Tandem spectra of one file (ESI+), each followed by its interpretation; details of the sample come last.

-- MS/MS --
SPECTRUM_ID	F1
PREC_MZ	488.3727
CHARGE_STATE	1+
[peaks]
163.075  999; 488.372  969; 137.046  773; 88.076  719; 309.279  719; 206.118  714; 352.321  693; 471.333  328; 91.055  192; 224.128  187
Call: By mass alone: 137.046 C5H5N4O+, 91.055 C7H7+, 88.076 C4H10NO+. RT = 6.5 min

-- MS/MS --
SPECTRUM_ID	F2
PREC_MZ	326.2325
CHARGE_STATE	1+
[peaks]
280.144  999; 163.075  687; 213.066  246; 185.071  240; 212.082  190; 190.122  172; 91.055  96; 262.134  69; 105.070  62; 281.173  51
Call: C18H32NO4+; most likely C18H28O4 as [M+NH4]+. No structure assigned. Some main peaks are unassigned, so the spectrum may be mixed. RT = 6.5 min

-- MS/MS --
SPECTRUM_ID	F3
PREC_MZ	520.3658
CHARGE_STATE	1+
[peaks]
151.112  999 = C10H15O+; 303.232  691 = C20H31O2+; 221.154  626 = C14H21O2+; 439.284  571 = C28H39O4+; 133.101  510 = C10H13+; 127.112  488 = C8H15O+; 127.075  454 = C7H11O2+; 155.107  414 = C9H15O2+; 239.164  406 = C14H23O3+; 287.164  380 = C18H23O3+
Call: Best ion formula, uncertain: C30H50NO6+. Confidence 0.70. RT = 6.5 min

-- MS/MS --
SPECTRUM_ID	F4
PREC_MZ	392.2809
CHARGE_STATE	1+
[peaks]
135.117  999 = C10H15+; 203.179  439 = C15H23+; 153.127  413 = C10H17O+; 133.101  378 = C10H13+; 93.070  251 = C7H9+; 107.086  236 = C8H11+; 147.117  208 = C11H15+; 119.086  206 = C9H11+; 109.101  204 = C8H13+; 123.117  171 = C9H15+
Call: C23H38NO4+; most likely C23H34O4 as [M+NH4]+. No structure assigned. Confidence 0.78. RT = 6.5 min

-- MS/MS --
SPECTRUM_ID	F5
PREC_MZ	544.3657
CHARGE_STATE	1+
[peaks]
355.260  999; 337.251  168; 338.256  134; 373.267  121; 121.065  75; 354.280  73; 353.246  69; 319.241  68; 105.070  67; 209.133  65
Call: By mass alone: 121.065 C8H9O+, 105.070 C8H9+. RT = 6.6 min

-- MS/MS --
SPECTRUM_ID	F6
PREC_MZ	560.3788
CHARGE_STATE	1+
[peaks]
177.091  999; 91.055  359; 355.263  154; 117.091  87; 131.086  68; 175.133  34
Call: By mass alone: 131.086 C10H11+, 117.091 C6H13O2+, 91.055 C7H7+. RT = 6.6 min

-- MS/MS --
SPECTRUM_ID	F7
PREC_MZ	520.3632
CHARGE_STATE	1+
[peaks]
321.242  999 = C20H33O3+; 151.112  645 = C10H15O+; 303.232  612 = C20H31O2+; 221.153  567 = C14H21O2+; 127.112  332 = C8H15O+; 193.159  311 = C13H21O+; 133.101  214 = C10H13+; 285.221  203 = C20H29O+; 165.127  201 = C11H17O+; 199.148  193 = C15H19+
Call: Best ion formula, uncertain: C30H50NO6+. Confidence 0.70. RT = 6.6 min

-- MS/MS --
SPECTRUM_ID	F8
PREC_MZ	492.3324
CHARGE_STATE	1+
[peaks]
321.242  999 = C20H33O3+; 151.112  831 = C10H15O+; 221.154  745 = C14H21O2+; 303.232  658 = C20H31O2+; 127.112  408 = C8H15O+; 193.159  358 = C13H21O+; 133.101  278 = C10H13+; 165.127  232 = C11H17O+; 199.148  224 = C15H19+; 155.107  215 = C9H15O2+
Call: C28H46NO6+; most likely C28H42O6 as [M+NH4]+. No structure assigned. Confidence 0.76. RT = 6.6 min

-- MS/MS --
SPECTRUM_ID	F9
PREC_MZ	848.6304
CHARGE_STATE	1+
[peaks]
117.091  999 = C6H13O2+; 175.133  378 = C9H19O3+; 115.076  220 = C6H11O2+; 233.174  135 = C12H25O4+; 99.081  80 = C6H11O+; 101.096  71 = C6H13O+; 157.123  60 = C9H17O2+; 87.045  53 = C4H7O2+; 159.138  30; 291.217  27
Call: [M+NH4]+ of C42H86O15, probably CC(O)COC(C)COC(C)COC(C)COC(C)COC(C)COC(C)COC(C)COC(C)COC(C)COC(C)COC(C)COC(C)COC(C)CO. Confidence 0.78. RT = 6.6 min.
Chance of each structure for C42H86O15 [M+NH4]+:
CC(O)COC(C)COC(C)COC(C)COC(C)COC(C)COC(C)COC(C)COC(C)COC(C)COC(C)COC(C)COC(C)COC(C)CO (0.78)
none of these (0.22)

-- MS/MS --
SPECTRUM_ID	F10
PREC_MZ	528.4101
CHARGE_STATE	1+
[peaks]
89.060  999 = C4H9O2+; 133.086  588 = C6H13O3+; 85.102  237 = C6H13+; 177.112  192 = C8H17O4+; 511.384  133 = C26H55O9+; 229.216  94 = C14H29O2+; 117.091  76 = C6H13O2+; 371.226  57 = C16H35O9+; 273.242  55 = C16H33O3+; 87.045  50 = C4H7O2+
Call: [M+NH4]+ of C26H54O9; a weak lead is CCCCCCCCCCOCCOCCOCCOCCOCCOCCOCCOCCO or something close to it. Confidence 0.69. RT = 6.6 min.
Chance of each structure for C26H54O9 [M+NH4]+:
CCCCCCCCCCOCCOCCOCCOCCOCCOCCOCCOCCO (0.69)
none of these (0.31)

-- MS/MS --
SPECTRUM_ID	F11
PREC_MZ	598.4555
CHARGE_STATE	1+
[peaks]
157.122  999 = C9H17O2+; 99.081  388 = C6H11O+; 201.124  272; 473.346  250; 115.076  245 = C6H11O2+; 117.091  167 = C6H13O2+; 398.309  149; 81.070  136 = C6H9+; 101.097  122 = C6H13O+; 175.133  92 = C9H19O3+
Call: C30H64NO10+; most likely C30H60O10 as [M+NH4]+. No structure assigned. Class: Organooxygen compounds. Confidence 0.86. RT = 6.7 min.
Chance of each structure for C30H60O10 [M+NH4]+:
C=CCOCC(C)OCC(C)OCC(C)OCC(C)OCC(C)OCC(C)OCC(C)OCC(C)OCC(C)O (in silico) (0.16)
C=CCOC(C)COC(C)COC(C)COC(C)COC(C)COC(C)COC(C)COC(C)COC(C)CO (in silico) (0.04)
1,5,9,13,17,21,25,29,33,37-decaoxacyclotetracontane, C1COCCCOCCCOCCCOCCCOCCCOCCCOCCCOCCCOCCCOC1 (0.03)
none of these (0.77)

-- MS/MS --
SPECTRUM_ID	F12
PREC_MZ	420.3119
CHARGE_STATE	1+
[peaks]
149.023  999 = C8H5O3+; 85.102  500 = C6H13+; 150.027  462; 375.199  370; 105.070  343 = C8H9+; 203.179  300 = C15H23+; 221.190  266 = C15H25O+; 81.070  225 = C6H9+; 109.102  200 = C8H13+; 121.101  196 = C9H13+
Call: C25H42NO4+; most likely C25H38O4 as [M+NH4]+. No structure assigned. Confidence 0.82. RT = 6.7 min

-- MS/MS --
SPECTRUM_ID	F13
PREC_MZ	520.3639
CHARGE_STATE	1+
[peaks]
321.242  999 = C20H33O3+; 151.112  752 = C10H15O+; 303.232  663 = C20H31O2+; 221.154  647 = C14H21O2+; 127.112  339 = C8H15O+; 193.159  291 = C13H21O+; 133.101  236 = C10H13+; 285.221  223 = C20H29O+; 199.148  209 = C15H19+; 165.127  200 = C11H17O+
Call: Best ion formula, uncertain: C30H50NO6+. Confidence 0.70. RT = 6.7 min

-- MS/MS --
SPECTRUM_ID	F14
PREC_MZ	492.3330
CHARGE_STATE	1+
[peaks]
321.242  999 = C20H33O3+; 151.112  971 = C10H15O+; 303.232  644 = C20H31O2+; 221.154  617 = C14H21O2+; 193.159  390 = C13H21O+; 149.023  367 = C8H5O3+; 127.112  322 = C8H15O+; 85.102  306 = C6H13+; 133.101  225 = C10H13+; 285.221  224 = C20H29O+
Call: C28H46NO6+; most likely C28H42O6 as [M+NH4]+. No structure assigned. Confidence 0.76. RT = 6.7 min.
Chance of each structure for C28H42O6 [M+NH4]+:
Ambruticin, CCC1OC(C(C)=CC(C)C=CC2C(C)C2C=CC2OC(CC(=O)O)CC(O)C2O)CC=C1C (0.10)
none of these (0.90)

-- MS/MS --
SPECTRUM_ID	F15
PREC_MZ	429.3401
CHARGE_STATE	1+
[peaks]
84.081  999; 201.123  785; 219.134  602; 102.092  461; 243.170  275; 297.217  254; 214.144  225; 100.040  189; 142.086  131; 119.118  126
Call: By mass alone: 142.086 C7H12NO2+, 119.118 C5H15N2O+, 102.092 C5H12NO+, 100.040 C4H6NO2+, 84.081 C5H10N+. RT = 6.7 min

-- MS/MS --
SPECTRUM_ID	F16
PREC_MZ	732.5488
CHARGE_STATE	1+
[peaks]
89.060  999 = C4H9O2+; 133.086  678 = C6H13O3+; 177.112  200 = C8H17O4+; 547.333  127 = C24H51O13+; 87.045  121 = C4H7O2+; 732.547  68 = precursor; 131.070  59 = C6H11O3+; 221.138  43 = C10H21O5+; 175.097  30; 283.175  28
Call: [M+NH4]+ of C36H74O13; a weak lead is CCCCCCCCCCCCOCCOCCOCCOCCOCCOCCOCCOCCOCCOCCOCCOCCO or something close to it. Confidence 0.53. RT = 6.8 min.
Chance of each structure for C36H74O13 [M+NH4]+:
CCCCCCCCCCCCOCCOCCOCCOCCOCCOCCOCCOCCOCCOCCOCCOCCO (0.53)
none of these (0.47)

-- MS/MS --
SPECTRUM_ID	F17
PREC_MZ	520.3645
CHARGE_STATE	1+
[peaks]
151.112  999 = C10H15O+; 457.295  864 = C28H41O5+; 303.232  632 = C20H31O2+; 221.153  512 = C14H21O2+; 321.242  417 = C20H33O3+; 439.284  330 = C28H39O4+; 287.164  326 = C18H23O3+; 127.112  268 = C8H15O+; 183.138  254 = C11H19O2+; 193.159  253 = C13H21O+
Call: Best ion formula, uncertain: C30H50NO6+. Confidence 0.70. RT = 6.8 min

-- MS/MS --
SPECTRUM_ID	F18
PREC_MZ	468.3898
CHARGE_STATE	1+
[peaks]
89.060  999; 283.175  753 = C12H27O7+; 133.086  676; 177.112  224; 239.149  48 = C10H23O6+; 85.102  41 = C6H13+; 195.123  41 = C8H19O5+; 451.363  31; 87.045  23
Call: C24H54NO7+; most likely C24H50O7 as [M+NH4]+. No structure assigned. Class: Organooxygen compounds. Confidence 0.84. RT = 6.8 min.
Chance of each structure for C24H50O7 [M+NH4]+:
Hexaethylene glycol monododecyl ether, CCCCCCCCCCCCOCCOCCOCCOCCOCCOCCO (0.38)
CCCCCCCCCCC(C)OCCOCCOCCOCCOCCOCCO (in silico) (0.05)
none of these (0.57)

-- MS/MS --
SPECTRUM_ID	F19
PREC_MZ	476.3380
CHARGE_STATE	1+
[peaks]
305.247  999 = C20H33O2+; 151.112  967 = C10H15O+; 149.132  766 = C11H17+; 127.112  634 = C8H15O+; 119.086  617 = C9H11+; 107.086  577 = C8H11+; 135.117  543 = C10H15+; 109.101  538 = C8H13+; 81.070  467 = C6H9+; 159.117  428 = C12H15+
Call: Best ion formula, uncertain: C28H46NO5+. Confidence 0.70. RT = 6.8 min

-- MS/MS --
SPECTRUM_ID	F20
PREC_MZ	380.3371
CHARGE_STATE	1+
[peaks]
195.123  999 = C8H19O5+; 89.060  635; 133.086  359; 177.112  76; 105.070  60 = C8H9+; 151.096  60 = C6H15O4+; 363.310  58 = C20H43O5+; 107.071  55 = C4H11O3+; 85.102  51 = C6H13+; 312.142  22
Call: [M+NH4]+ of C20H42O5; a weak lead is 3,6,9,12-Tetraoxatetracosan-1-ol, CCCCCCCCCCCCOCCOCCOCCOCCO or something close to it. Confidence 0.68. RT = 6.8 min.
Chance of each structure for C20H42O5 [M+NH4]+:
3,6,9,12-Tetraoxatetracosan-1-ol, CCCCCCCCCCCCOCCOCCOCCOCCO (0.68)
2-[2-[2-(2-dodecan-2-yloxyethoxy)ethoxy]ethoxy]ethanol, CCCCCCCCCCC(C)OCCOCCOCCOCCO (0.09)
2-[2-[2-(2-dodecan-3-yloxyethoxy)ethoxy]ethoxy]ethanol, CCCCCCCCCC(CC)OCCOCCOCCOCCO (0.06)
none of these (0.17)

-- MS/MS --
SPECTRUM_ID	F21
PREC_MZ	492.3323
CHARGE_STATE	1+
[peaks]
151.112  999 = C10H15O+; 457.294  597 = C28H41O5+; 303.232  515 = C20H31O2+; 221.153  455 = C14H21O2+; 321.242  310 = C20H33O3+; 287.164  307 = C18H23O3+; 193.159  282 = C13H21O+; 85.102  258 = C6H13+; 439.284  219 = C28H39O4+; 149.023  218 = C8H5O3+
Call: C28H46NO6+; most likely C28H42O6 as [M+NH4]+. No structure assigned. Confidence 0.76. RT = 6.9 min

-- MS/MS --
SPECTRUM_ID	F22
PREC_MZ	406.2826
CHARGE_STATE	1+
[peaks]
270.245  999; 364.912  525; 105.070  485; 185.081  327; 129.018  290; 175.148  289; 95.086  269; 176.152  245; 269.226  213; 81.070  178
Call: By mass alone: 105.070 C8H9+, 95.086 C7H11+, 81.070 C6H9+. RT = 6.9 min

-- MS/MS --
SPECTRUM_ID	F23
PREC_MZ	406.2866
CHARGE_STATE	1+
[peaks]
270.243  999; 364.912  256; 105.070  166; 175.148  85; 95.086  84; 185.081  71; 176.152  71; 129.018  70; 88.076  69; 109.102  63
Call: By mass alone: 109.102 C8H13+, 105.070 C8H9+, 95.086 C7H11+, 88.076 C4H10NO+. RT = 6.9 min

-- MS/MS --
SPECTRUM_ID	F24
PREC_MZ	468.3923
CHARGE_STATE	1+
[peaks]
89.060  999; 283.175  674 = C12H27O7+; 133.086  631; 177.112  245; 451.363  128 = C24H51O7+; 85.102  96 = C6H13+; 163.075  88 = C10H11O2+; 105.070  86 = C8H9+; 95.086  65 = C7H11+; 125.096  54 = C8H13O+
Call: C24H54NO7+; most likely C24H50O7 as [M+NH4]+. No structure assigned. Confidence 0.81. RT = 6.9 min.
Chance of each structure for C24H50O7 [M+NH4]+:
Hexaethylene glycol monododecyl ether, CCCCCCCCCCCCOCCOCCOCCOCCOCCOCCO (0.38)
CCCCCCCCCCC(C)OCCOCCOCCOCCOCCOCCO (in silico) (0.05)
none of these (0.57)

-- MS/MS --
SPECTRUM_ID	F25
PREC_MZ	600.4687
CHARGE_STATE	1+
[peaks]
89.060  999 = C4H9O2+; 133.086  581 = C6H13O3+; 177.112  203 = C8H17O4+; 85.102  169 = C6H13+; 583.442  91 = C30H63O10+; 117.091  79 = C6H13O2+; 257.247  71 = C16H33O2+; 87.045  66 = C4H7O2+; 415.253  58 = C18H39O10+; 301.273  50 = C18H37O3+
Call: [M+NH4]+ of C30H62O10; a weak lead is CCCCCCCCCCOCC(C)OCC(C)OCCOCCOCCOCCOCCOCCOCCO or something close to it. Confidence 0.50. RT = 6.9 min.
Chance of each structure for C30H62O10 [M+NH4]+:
CCCCCCCCCCOCC(C)OCC(C)OCCOCCOCCOCCOCCOCCOCCO (0.50)
Polidocanol, CCCCCCCCCCCCOCCOCCOCCOCCOCCOCCOCCOCCOCCO (0.03)
none of these (0.47)

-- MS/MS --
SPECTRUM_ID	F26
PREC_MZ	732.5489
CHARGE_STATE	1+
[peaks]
89.060  999 = C4H9O2+; 133.086  511 = C6H13O3+; 177.112  203 = C8H17O4+; 85.102  173 = C6H13+; 87.045  132 = C4H7O2+; 117.091  124 = C6H13O2+; 257.248  55 = C16H33O2+; 732.539  48 = precursor; 715.517  46 = C36H75O13+; 97.102  44 = C7H13+
Call: [M+NH4]+ of C36H74O13; a weak lead is CCCCCCCCCCCCOCCOCCOCCOCCOCCOCCOCCOCCOCCOCCOCCOCCO or something close to it. Class: Organooxygen compounds. Confidence 0.54. RT = 6.9 min.
Chance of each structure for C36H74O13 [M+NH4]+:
CCCCCCCCCCCCOCCOCCOCCOCCOCCOCCOCCOCCOCCOCCOCCOCCO (0.54)
none of these (0.46)

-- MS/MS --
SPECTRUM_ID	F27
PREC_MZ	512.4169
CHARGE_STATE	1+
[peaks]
89.060  999 = C4H9O2+; 133.086  568 = C6H13O3+; 495.389  166 = C26H55O8+; 85.102  162 = C6H13+; 177.112  160 = C8H17O4+; 327.201  125 = C14H31O8+; 257.247  73 = C16H33O2+; 117.091  64 = C6H13O2+; 301.274  43; 87.045  39
Call: Likely Dodecylheptaglycol, CCCCCCCCCCCCOCCOCCOCCOCCOCCOCCOCCO or a close isomer (C26H54O8, [M+NH4]+). Class: Organooxygen compounds. Confidence 0.70. RT = 6.9 min.
Chance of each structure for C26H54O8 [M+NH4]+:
Dodecylheptaglycol, CCCCCCCCCCCCOCCOCCOCCOCCOCCOCCOCCO (0.70)
none of these (0.30)

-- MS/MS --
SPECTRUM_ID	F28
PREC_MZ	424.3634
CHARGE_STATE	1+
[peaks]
89.060  999; 133.086  539; 407.336  325 = C22H47O6+; 239.149  205 = C10H23O6+; 85.102  166 = C6H13+; 177.112  120; 257.247  53; 151.096  40; 97.102  37; 135.117  30
Call: [M+NH4]+ of C22H46O6; a weak lead is Laureth-5, CCCCCCCCCCCCOCCOCCOCCOCCOCCO or something close to it. Confidence 0.68. RT = 6.9 min.
Chance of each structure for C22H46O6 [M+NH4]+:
Laureth-5, CCCCCCCCCCCCOCCOCCOCCOCCOCCO (0.68)
none of these (0.32)

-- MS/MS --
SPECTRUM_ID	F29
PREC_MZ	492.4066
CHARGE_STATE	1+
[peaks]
85.102  999 = C6H13+; 149.023  705 = C8H5O3+; 89.060  285; 133.086  152; 99.117  149 = C7H15+; 151.111  119 = C10H15O+; 141.164  118 = C10H21+; 297.217  112; 105.070  87 = C8H9+; 457.296  82
Call: C30H54NO4+; most likely C30H50O4 as [M+NH4]+. No structure assigned. Class: Benzene and substituted derivatives. Confidence 0.86. RT = 7.0 min.
Chance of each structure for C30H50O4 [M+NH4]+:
Diundecyl phthalate, CCCCCCCCCCCOC(=O)c1ccccc1C(=O)OCCCCCCCCCCC (0.04)
bis(9-methyldecyl) benzene-1,4-dicarboxylate, CC(C)CCCCCCCCOC(=O)c1ccc(C(=O)OCCCCCCCCC(C)C)cc1 (0.03)
CCCCCCCCCCCCOC(=O)c1ccc(C(=O)OCCCCCCCCCC)cc1 (in silico) (0.03)
none of these (0.90)

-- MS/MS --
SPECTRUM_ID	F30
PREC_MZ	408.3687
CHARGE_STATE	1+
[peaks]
363.310  999 = C20H43O5+; 89.060  680; 195.123  356 = C8H19O5+; 133.086  347; 408.368  209 = precursor; 177.112  104; 85.102  86 = C6H13+; 257.247  56; 151.097  43 = C6H15O4+; 107.070  39
Call: [M+NH4]+ of C22H46O5; a weak lead is 2-[2-[2-(2-tetradecoxyethoxy)ethoxy]ethoxy]ethanol, CCCCCCCCCCCCCCOCCOCCOCCOCCO or something close to it. Confidence 0.50. RT = 7.0 min.
Chance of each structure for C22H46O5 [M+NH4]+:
2-[2-[2-(2-tetradecoxyethoxy)ethoxy]ethoxy]ethanol, CCCCCCCCCCCCCCOCCOCCOCCOCCO (0.24)
none of these (0.76)

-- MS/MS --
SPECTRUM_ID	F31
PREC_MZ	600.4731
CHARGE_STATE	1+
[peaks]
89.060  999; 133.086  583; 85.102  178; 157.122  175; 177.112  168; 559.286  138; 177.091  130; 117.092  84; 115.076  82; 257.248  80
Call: By mass alone: 133.086 C6H13O3+, 117.092 C6H13O2+, 115.076 C6H11O2+, 89.060 C4H9O2+, 85.102 C6H13+. RT = 7.0 min

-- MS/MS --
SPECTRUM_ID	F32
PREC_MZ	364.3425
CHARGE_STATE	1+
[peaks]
89.060  999; 151.097  607 = C6H15O4+; 319.284  519 = C18H39O4+; 133.086  340; 364.344  136 = precursor; 85.102  134 = C6H13+; 90.064  91; 109.102  85 = C8H13+; 123.117  73 = C9H15+; 319.209  58
Call: [M+NH4]+ of C20H42O4; a weak lead is 2-[2-(2-tetradecoxyethoxy)ethoxy]ethanol, CCCCCCCCCCCCCCOCCOCCOCCO or something close to it. Class: Organooxygen compounds. Confidence 0.51. RT = 7.0 min.
Chance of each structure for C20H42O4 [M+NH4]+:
2-[2-(2-tetradecoxyethoxy)ethoxy]ethanol, CCCCCCCCCCCCCCOCCOCCOCCO (0.51)
none of these (0.49)

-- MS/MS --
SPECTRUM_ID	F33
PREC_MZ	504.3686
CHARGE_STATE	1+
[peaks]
441.300  999 = C28H41O4+; 151.112  952 = C10H15O+; 305.247  815 = C20H33O2+; 149.133  583 = C11H17+; 107.086  372 = C8H11+; 109.101  314 = C8H13+; 287.165  298 = C18H23O3+; 121.101  274 = C9H13+; 95.086  273 = C7H11+; 287.237  271 = C20H31O+
Call: C30H50NO5+; most likely C30H46O5 as [M+NH4]+. No structure assigned. Confidence 0.77. RT = 7.0 min

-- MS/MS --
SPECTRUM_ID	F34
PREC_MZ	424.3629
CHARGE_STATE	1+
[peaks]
89.060  999; 133.086  514; 407.336  338 = C22H47O6+; 239.149  198 = C10H23O6+; 85.102  182 = C6H13+; 177.112  107; 149.023  83; 257.247  59; 135.117  48 = C10H15+; 97.102  37
Call: [M+NH4]+ of C22H46O6; a weak lead is Laureth-5, CCCCCCCCCCCCOCCOCCOCCOCCOCCO or something close to it. Confidence 0.68. RT = 7.0 min.
Chance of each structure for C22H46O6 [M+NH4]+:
Laureth-5, CCCCCCCCCCCCOCCOCCOCCOCCOCCO (0.68)
none of these (0.32)

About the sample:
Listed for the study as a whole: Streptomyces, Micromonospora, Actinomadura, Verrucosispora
Instrument: Q Exactive
Run details: strain: PTE-030; material: bacterial culture crude extract; method: Q Exactive, C18, positive mode; medium: medium A1; time: 7 days; extract: ethyl acetate
Title: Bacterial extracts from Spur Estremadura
